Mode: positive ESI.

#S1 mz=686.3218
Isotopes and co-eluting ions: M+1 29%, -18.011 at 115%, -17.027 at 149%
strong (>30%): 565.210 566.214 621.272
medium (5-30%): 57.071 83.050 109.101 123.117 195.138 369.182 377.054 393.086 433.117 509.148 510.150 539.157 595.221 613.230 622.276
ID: Low-mass fragments fit 109.101 C8H13+, 83.050 C5H7O+. Retention time: 10.6 min. Collision energy 30.

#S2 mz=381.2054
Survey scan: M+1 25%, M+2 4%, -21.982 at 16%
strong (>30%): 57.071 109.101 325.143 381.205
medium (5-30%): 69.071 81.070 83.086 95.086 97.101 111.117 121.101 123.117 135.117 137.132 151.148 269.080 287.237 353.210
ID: Ion formula probably C24H29O4+. Confidence 0.63. Retention time: 10.6 min. Collision energy 30.
Peak assignments: 57.071 = C4H9+; 69.071 = C5H9+; 81.070 = C6H9+; 83.086 = C6H11+; 95.086 = C7H11+; 97.101 = C7H13+; 109.101 = C8H13+; 111.117 = C8H15+; 121.101 = C9H13+; 135.117 = C10H15+; 137.132 = C10H17+; 151.148 = C11H19+; 381.205 = C24H29O4+ (precursor)

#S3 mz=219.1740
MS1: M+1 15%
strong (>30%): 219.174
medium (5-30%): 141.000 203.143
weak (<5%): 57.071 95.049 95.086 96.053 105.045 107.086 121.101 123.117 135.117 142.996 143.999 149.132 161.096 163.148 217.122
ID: Ion formula C15H23O+; adduct and structure open. Confidence 0.98. Retention time: 10.6 min. Collision energy 30.
Peak assignments: 57.071 = C4H9+; 95.049 = C6H7O+; 95.086 = C7H11+; 107.086 = C8H11+; 121.101 = C9H13+ loss of C6H10O; 135.117 = C10H15+ loss of C5H8O; 149.132 = C11H17+ loss of C4H6O; 161.096 = C11H13O+ loss of C4H10; 163.148 = C12H19+ loss of C3H4O; 203.143 = C14H19O+ loss of CH4; 219.174 = C15H23O+ (precursor)
Structure candidates, most likely first: beta-Sinensal, C=CC(=C)CCC=C(C)CCC=C(C)C=O as [M+H]+ 0.33; alpha-Sinensal, C=CC(C)=CCC=C(C)CCC=C(C)C=O as [M+H]+ 0.10; 10-hydroxy-2,6,10-trimethyldodeca-2,6,11-trienal, C=CC(C)(O)CCC=C(C)CCC=C(C)C=O as [M+H-H2O]+ 0.09; none of these 0.48

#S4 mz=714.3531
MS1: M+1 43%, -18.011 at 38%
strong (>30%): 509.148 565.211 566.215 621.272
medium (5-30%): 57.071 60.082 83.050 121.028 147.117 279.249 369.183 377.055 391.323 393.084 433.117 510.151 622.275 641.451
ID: Low-mass fragments fit 147.117 C11H15+, 83.050 C5H7O+, 60.082 C3H10N+. Retention time: 10.6 min. Collision energy 30.

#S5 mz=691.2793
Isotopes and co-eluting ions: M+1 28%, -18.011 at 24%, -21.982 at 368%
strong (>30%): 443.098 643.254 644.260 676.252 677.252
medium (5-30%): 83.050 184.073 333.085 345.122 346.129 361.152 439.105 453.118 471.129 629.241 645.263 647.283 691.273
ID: Low-mass fragments fit 83.050 C5H7O+. Retention time: 10.6 min. Collision energy 30.

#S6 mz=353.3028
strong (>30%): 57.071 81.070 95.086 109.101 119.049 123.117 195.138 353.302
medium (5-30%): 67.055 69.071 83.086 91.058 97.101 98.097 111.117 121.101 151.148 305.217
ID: Low-mass fragments fit 121.101 C9H13+, 111.117 C8H15+, 109.101 C8H13+, 98.097 C6H12N+, 97.101 C7H13+, 95.086 C7H11+, 83.086 C6H11+, 81.070 C6H9+, 69.071 C5H9+. The spectrum may be mixed. Retention time: 10.6 min. Collision energy 30.

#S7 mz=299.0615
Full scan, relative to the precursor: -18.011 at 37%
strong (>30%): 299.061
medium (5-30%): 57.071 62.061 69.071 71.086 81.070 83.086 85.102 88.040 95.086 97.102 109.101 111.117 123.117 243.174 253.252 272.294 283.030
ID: Low-mass fragments fit 97.102 C7H13+, 95.086 C7H11+, 88.040 C3H6NO2+, 85.102 C6H13+, 83.086 C6H11+, 81.070 C6H9+, 71.086 C5H11+, 69.071 C5H9+, 62.061 C2H8NO+. Retention time: 10.6 min. Collision energy 30.

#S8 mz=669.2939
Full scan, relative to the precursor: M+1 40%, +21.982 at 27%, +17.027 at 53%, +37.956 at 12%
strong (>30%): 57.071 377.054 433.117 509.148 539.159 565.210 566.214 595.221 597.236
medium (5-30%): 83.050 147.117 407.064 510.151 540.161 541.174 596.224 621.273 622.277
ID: Low-mass fragments fit 147.117 C11H15+, 83.050 C5H7O+. Retention time: 10.7 min. Collision energy 30.

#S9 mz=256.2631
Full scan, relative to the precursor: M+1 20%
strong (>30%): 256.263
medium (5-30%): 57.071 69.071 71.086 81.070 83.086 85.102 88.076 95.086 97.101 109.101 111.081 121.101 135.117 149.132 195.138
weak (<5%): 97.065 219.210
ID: C16H34NO+; most likely C16H33NO as [M+H]+. No structure assigned. Confidence 0.74. Retention time: 10.7 min. Collision energy 30.
Peak assignments: 57.071 = C4H9+; 69.071 = C5H9+; 71.086 = C5H11+; 81.070 = C6H9+; 83.086 = C6H11+; 85.102 = C6H13+; 88.076 = C4H10NO+; 95.086 = C7H11+; 97.065 = C6H9O+; 97.101 = C7H13+; 109.101 = C8H13+; 111.081 = C7H11O+; 121.101 = C9H13+; 135.117 = C10H15+; 256.263 = C16H34NO+ (precursor)
Structure candidates for C16H33NO [M+H]+, most likely first: Palmitamide, CCCCCCCCCCCCCCCC(N)=O 0.23; none of these 0.77

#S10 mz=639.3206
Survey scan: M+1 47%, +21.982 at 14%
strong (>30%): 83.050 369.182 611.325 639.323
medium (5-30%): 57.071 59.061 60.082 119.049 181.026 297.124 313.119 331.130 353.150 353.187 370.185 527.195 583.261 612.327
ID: Mass differences fit CO to 611.325, C4H8 to 583.261. Low-mass fragments fit 83.050 C5H7O+. Retention time: 10.7 min. Collision energy 30.

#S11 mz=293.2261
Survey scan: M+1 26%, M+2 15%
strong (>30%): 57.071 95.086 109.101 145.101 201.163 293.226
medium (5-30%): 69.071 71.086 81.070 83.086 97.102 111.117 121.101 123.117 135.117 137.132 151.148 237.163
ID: Mass differences fit C4H8 to 237.163. Low-mass fragments fit 145.101 C11H13+, 137.132 C10H17+, 135.117 C10H15+, 121.101 C9H13+, 111.117 C8H15+, 109.101 C8H13+, 97.102 C7H13+, 95.086 C7H11+, 83.086 C6H11+, 81.070 C6H9+, 71.086 C5H11+, 69.071 C5H9+. Retention time: 10.7 min. Collision energy 30.

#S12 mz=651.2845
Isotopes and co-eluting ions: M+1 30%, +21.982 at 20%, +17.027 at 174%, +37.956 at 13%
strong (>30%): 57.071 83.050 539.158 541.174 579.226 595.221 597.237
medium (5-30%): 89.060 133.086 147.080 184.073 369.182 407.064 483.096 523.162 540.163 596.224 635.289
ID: Low-mass fragments fit 89.060 C4H9O2+, 83.050 C5H7O+. Retention time: 10.7 min. Collision energy 30.

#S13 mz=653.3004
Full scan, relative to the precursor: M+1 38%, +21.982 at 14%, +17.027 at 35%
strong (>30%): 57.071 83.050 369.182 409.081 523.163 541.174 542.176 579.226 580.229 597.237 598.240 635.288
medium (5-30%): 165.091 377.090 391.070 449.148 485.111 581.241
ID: Low-mass fragments fit 83.050 C5H7O+. Retention time: 10.7 min. Collision energy 30.

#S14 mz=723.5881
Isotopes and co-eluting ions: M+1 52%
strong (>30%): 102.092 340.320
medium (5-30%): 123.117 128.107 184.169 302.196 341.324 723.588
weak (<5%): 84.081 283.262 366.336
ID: Ion formula probably C42H79N2O7+. This scan alone may not settle the call. Confidence 0.75. Retention time: 10.7 min. Collision energy 30.
Peak assignments: 84.081 = C5H10N+; 102.092 = C5H12NO+; 128.107 = C7H14NO+; 184.169 = C11H22NO+; 302.196 = C15H28NO5+; 723.588 = C42H79N2O7+ (precursor)

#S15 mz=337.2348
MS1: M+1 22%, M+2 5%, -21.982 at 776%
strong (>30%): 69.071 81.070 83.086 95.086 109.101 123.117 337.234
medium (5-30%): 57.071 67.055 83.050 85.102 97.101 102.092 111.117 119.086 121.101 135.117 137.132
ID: Likely Dibutyl sebacate, CCCCOC(=O)CCCCCCCCC(=O)OCCCC (C18H34O4, [M+Na]+). Likely class: Fatty Acyls. Another ion of the same compound would help confirm this. Confidence 0.83. Retention time: 10.7 min. Collision energy 30.
Peak assignments: 57.071 = C4H9+ (piece *CCCC); 67.055 = C5H7+; 69.071 = C5H9+; 81.070 = C6H9+; 83.050 = C5H7O+; 83.086 = C6H11+; 85.102 = C6H13+; 95.086 = C7H11+; 97.101 = C7H13+; 109.101 = C8H13+; 111.117 = C8H15+; 119.086 = C9H11+; 121.101 = C9H13+; 135.117 = C10H15+; 137.132 = C10H17+; 337.234 = C18H34NaO4+ (precursor)

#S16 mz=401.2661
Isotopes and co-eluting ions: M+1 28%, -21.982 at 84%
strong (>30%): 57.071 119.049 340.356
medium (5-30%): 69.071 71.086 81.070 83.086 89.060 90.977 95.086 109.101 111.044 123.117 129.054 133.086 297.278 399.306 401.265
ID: Ion formula probably C23H38NaO4+. Another ion of the same compound would help confirm this. Confidence 0.81. Retention time: 10.7 min. Collision energy 30.
Peak assignments: 57.071 = C4H9+; 69.071 = C5H9+; 71.086 = C5H11+; 81.070 = C6H9+; 83.086 = C6H11+; 95.086 = C7H11+; 109.101 = C8H13+; 111.044 = C6H7O2+; 119.049 = C8H7O+; 129.054 = C6H9O3+; 401.265 = C23H38NaO4+ (precursor)

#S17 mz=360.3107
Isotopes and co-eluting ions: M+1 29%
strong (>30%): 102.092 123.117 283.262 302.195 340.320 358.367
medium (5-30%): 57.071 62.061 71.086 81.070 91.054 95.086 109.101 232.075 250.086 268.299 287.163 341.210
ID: Ion formula probably C20H42NO4+. Retention time: 10.7 min. Collision energy 30.

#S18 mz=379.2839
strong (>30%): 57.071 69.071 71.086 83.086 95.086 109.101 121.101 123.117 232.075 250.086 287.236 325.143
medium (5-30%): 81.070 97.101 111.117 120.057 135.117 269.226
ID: Ion formula probably C23H39O4+. Confidence 0.82. The spectrum may be mixed. Retention time: 10.7 min. Collision energy 30.
Peak assignments: 57.071 = C4H9+; 69.071 = C5H9+; 71.086 = C5H11+; 81.070 = C6H9+; 83.086 = C6H11+; 95.086 = C7H11+; 97.101 = C7H13+; 109.101 = C8H13+; 111.117 = C8H15+; 120.057 = C8H8O+•; 121.101 = C9H13+; 135.117 = C10H15+; 269.226 = C20H29+; 287.236 = C20H31O+ loss of C3H8O3

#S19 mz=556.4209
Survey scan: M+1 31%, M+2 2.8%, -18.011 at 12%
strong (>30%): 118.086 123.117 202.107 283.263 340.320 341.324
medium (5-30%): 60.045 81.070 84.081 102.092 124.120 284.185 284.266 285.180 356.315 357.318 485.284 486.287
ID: Low-mass fragments fit 118.086 C5H12NO2+, 102.092 C5H12NO+, 84.081 C5H10N+, 81.070 C6H9+. Retention time: 10.8 min. Collision energy 30.

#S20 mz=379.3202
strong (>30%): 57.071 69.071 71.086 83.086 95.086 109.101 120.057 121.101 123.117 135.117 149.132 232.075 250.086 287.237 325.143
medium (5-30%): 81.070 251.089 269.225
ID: Ion formula probably C24H43O3+. Confidence 0.73. The spectrum may be mixed. Retention time: 10.8 min. Collision energy 30.
Peak assignments: 57.071 = C4H9+; 69.071 = C5H9+; 71.086 = C5H11+; 81.070 = C6H9+; 83.086 = C6H11+; 95.086 = C7H11+; 109.101 = C8H13+; 120.057 = C8H8O+•; 121.101 = C9H13+; 135.117 = C10H15+; 149.132 = C11H17+

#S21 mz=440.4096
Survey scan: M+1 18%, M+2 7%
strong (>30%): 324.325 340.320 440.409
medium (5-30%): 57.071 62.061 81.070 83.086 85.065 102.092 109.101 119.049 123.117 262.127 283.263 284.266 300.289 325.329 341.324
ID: Ion formula probably C27H54NO3+. Retention time: 10.8 min. Collision energy 30.

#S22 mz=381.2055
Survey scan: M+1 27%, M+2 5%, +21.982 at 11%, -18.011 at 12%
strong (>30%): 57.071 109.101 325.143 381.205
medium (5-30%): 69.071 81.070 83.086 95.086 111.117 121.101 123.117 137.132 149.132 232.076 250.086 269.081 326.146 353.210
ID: Ion formula probably C24H29O4+. Confidence 0.63. Retention time: 10.8 min. Collision energy 30.
Peak assignments: 57.071 = C4H9+; 69.071 = C5H9+; 81.070 = C6H9+; 83.086 = C6H11+; 95.086 = C7H11+; 109.101 = C8H13+; 111.117 = C8H15+; 121.101 = C9H13+; 137.132 = C10H17+; 149.132 = C11H17+; 269.081 = C16H13O4+; 381.205 = C24H29O4+ (precursor)

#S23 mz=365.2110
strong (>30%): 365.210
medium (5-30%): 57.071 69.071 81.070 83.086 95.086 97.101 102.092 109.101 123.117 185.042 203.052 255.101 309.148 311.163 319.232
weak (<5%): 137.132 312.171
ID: Low-mass fragments fit 137.132 C10H17+, 109.101 C8H13+, 102.092 C5H12NO+, 97.101 C7H13+, 95.086 C7H11+, 83.086 C6H11+, 81.070 C6H9+, 69.071 C5H9+. The spectrum may be mixed. Retention time: 10.8 min. Collision energy 30.

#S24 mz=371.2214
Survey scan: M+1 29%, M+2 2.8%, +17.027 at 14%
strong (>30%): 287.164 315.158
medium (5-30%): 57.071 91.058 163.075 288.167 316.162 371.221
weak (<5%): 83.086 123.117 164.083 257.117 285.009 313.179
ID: Ion formula probably C23H31O4+. Retention time: 10.8 min. Collision energy 30.

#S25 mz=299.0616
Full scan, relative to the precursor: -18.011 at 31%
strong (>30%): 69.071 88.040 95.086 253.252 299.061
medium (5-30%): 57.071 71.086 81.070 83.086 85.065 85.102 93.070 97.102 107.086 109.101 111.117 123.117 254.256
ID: Low-mass fragments fit 97.102 C7H13+, 95.086 C7H11+, 93.070 C7H9+, 88.040 C3H6NO2+, 85.102 C6H13+, 85.065 C5H9O+, 83.086 C6H11+, 81.070 C6H9+, 71.086 C5H11+, 69.071 C5H9+. Retention time: 10.8 min. Collision energy 30.

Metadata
Source: Cricetulus griseus
MS platform: Thermo Q Exactive Orbitrap
Extract: acidified chloroform/methanol (1:2)
Material: Golgi membrane from CHO cells
This injection: Golgi membrane sample; chromatography: Reversed phase; ACQUITY BEH C8 column (2.1 × 100 mm, 1.7 µm)
Study: Analysis of short chain phosphatidylcholine (PC) on the Golgi membrane
